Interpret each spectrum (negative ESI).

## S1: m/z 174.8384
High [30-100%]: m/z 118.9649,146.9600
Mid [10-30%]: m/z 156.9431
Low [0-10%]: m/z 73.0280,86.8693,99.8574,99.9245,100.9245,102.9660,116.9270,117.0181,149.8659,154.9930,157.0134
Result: Reads as inorganic or metal-containing ion. It comes off at 0.5 min. Energy setting: 40.

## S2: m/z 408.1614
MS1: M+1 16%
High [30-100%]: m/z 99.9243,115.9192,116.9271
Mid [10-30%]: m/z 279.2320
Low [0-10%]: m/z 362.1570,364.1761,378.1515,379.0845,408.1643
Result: Likely iron adduct ion: FeC17H35NO4Cl-. It comes off at 2.2 min. Energy setting: 40.

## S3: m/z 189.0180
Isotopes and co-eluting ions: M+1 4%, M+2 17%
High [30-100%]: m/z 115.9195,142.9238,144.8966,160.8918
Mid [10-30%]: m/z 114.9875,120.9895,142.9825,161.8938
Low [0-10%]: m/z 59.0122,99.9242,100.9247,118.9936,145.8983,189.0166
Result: Reads as inorganic or metal-containing ion. It comes off at 0.6 min. Energy setting: 40.

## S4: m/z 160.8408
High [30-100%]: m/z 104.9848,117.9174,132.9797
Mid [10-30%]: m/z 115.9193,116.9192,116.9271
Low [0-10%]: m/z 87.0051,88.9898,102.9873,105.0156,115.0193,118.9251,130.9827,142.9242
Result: Reads as inorganic or metal-containing ion. This scan alone may not settle the call. It comes off at 0.6 min. Energy setting: 40.

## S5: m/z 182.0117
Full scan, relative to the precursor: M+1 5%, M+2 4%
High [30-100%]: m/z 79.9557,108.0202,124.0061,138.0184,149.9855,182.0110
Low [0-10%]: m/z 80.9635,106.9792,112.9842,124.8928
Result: Mass differences fit CH4O to 149.9855. It comes off at 0.5 min. Energy setting: 40.

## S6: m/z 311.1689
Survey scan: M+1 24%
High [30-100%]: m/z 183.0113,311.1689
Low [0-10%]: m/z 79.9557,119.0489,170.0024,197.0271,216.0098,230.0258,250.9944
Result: Best ion formula, uncertain: C17H27O3S-. This spectrum alone may not be enough to confirm it. It comes off at 0.8 min. Energy setting: 40.
Structure candidates for C17H28O3S [M-H]-, most likely first: 0.13 4-undecan-2-ylbenzenesulfonic acid, CCCCCCCCCC(C)c1ccc(S(=O)(=O)O)cc1 | 0.03 4-undecan-3-ylbenzenesulfonic acid, CCCCCCCCC(CC)c1ccc(S(=O)(=O)O)cc1 | 0.03 C11-LAS, CCCCCCC(CCCC)c1ccc(S(=O)(=O)O)cc1 | 0.81 none of these
Peak formulas, by exact mass: 311.1689 C17H27O3S- (precursor) | 197.0271 C9H9O3S- | 183.0113 C8H7O3S-

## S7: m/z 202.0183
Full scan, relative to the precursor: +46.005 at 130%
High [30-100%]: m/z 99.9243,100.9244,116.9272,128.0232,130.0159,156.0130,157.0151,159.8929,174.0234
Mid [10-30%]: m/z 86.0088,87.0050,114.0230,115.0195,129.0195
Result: Mass differences fit CO to 174.0234, CH2O2 to 156.0130. It comes off at 0.6 min. Energy setting: 40.

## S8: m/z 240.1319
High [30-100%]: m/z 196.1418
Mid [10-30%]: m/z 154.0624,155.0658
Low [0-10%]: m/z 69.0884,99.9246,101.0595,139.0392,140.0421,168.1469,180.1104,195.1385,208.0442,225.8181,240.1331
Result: Best ion formula, uncertain: C13H19O4-. The selected precursor is its M+1 isotope peak. It comes off at 0.8 min. Energy setting: 40.

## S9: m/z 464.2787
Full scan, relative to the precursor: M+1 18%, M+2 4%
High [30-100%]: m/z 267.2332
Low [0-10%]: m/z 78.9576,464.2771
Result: Probably LPE 17:1, C22H44NO7P, as [M-H]-. It comes off at 1.1 min. Energy setting: 40.
Peak formulas, by exact mass: 464.2771 C22H43NO7P- (precursor) | 267.2332 C17H31O2-

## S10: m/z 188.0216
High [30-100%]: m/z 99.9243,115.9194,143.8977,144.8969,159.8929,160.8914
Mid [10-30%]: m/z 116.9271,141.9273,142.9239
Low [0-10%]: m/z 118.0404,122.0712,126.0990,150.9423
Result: Reads as inorganic or metal-containing ion. It comes off at 0.7 min. Energy setting: 40.

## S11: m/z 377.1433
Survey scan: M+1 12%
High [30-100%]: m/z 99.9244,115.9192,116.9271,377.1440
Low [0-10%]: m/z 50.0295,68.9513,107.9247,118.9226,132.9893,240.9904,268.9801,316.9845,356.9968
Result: Likely iron adduct ion: FeC16H32NO3Cl-. It comes off at 1.7 min. Energy setting: 40.

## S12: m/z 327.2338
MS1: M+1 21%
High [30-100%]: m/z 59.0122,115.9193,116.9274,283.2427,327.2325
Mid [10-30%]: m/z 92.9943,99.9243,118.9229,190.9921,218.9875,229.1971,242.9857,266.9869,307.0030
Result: Probably FA 22:6, C22H32O2, as [M-H]-. Much of the strong signal is not assigned to this ion. It comes off at 1.9 min. Energy setting: 40.

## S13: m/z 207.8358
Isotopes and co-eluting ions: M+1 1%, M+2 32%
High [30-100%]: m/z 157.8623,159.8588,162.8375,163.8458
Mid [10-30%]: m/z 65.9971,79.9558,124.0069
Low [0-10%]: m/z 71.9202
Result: Reads as inorganic or metal-containing ion. It comes off at 0.5 min. Energy setting: 40.

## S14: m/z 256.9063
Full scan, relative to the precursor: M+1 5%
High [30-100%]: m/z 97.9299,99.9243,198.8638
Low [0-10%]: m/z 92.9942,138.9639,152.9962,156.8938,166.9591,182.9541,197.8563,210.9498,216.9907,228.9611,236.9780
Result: Reads as inorganic or metal-containing ion. It comes off at 0.7 min. Energy setting: 40.

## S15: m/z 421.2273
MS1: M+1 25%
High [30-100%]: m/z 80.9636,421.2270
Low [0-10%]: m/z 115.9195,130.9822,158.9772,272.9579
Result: Best ion formula, uncertain: C20H37O7S-. This scan alone may not settle the call. Much of the strong signal is not assigned to this ion. It comes off at 0.8 min. Energy setting: 40.

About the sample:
Source: Mus musculus
MS platform: Thermo Q Exactive Plus Orbitrap
Study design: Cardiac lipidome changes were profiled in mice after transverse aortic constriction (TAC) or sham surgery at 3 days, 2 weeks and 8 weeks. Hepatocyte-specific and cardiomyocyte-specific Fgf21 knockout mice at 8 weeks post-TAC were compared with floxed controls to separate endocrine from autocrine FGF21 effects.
Treatment: sham surgery (control)
Time: 3 days post-surgery
Genotype: Fgf21 floxed control (wild type)
Material: heart
Method: negative ion mode, reversed phase C18
Data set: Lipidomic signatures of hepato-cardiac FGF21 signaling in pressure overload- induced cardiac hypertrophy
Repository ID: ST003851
